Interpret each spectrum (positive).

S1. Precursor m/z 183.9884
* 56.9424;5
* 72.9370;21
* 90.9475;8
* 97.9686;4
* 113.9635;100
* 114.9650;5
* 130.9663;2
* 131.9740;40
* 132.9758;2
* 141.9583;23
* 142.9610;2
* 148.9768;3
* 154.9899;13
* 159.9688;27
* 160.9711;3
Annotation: Reads as inorganic or metal-containing ion. Confidence 0.80. RT 12.3 min.

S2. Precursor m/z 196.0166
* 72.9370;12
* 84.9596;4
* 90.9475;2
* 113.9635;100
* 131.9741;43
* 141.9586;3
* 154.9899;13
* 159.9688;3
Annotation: Reads as inorganic or metal-containing ion. Confidence 0.80. RT 12.3 min.

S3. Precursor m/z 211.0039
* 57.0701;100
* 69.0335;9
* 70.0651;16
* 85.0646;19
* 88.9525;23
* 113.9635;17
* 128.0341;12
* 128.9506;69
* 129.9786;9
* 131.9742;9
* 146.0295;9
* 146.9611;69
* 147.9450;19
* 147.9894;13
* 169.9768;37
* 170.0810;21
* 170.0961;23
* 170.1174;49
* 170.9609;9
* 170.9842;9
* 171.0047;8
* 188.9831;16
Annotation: Probably not a sample metabolite as such: iron adduct ion, FeC6H9N3O2+. Confidence 0.94. RT 12.3 min.

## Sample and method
Instrument: Q Exactive
Method: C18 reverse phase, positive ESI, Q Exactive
Run type: blank
Study: Chemical and Genetic Fungal Diversity
